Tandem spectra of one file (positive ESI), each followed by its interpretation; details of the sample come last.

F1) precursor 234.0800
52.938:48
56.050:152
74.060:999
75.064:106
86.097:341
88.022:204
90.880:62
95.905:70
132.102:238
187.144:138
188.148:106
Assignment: Losses from the precursor: C6H10O4 to 88.022. Small ions: 132.102 C6H14NO2+, 86.097 C5H12N+, 74.060 C3H8NO+, 56.050 C3H6N+. Ranked ion formulas (unconfirmed): C9H16NO4S+ 0.43. It comes off at 2.2 min.

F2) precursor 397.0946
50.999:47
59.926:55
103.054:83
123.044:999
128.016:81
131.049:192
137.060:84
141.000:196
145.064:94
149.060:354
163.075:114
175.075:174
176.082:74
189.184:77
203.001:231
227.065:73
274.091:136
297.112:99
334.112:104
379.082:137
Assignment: Ranked ion formulas (unconfirmed): C20H18N2O5P+ 0.82. Top candidate: [M+H]+ of C20H17N2O5P. If C20H18N2O5P+: main product ions: 175.075 C11H11O2+, 163.075 C10H11O2+, 149.060 C9H9O2+, 145.064 C10H9O+, 137.060 C8H9O2+, 131.049 C9H7O+, 123.044 C7H7O2+, 103.054 C8H7+. It comes off at 3.1 min.

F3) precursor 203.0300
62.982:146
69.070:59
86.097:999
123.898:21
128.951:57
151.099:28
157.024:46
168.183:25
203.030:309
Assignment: Unassigned. It comes off at 1.4 min.

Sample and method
Source: Mus musculus
Mass spectrometer: Q Exactive
Project: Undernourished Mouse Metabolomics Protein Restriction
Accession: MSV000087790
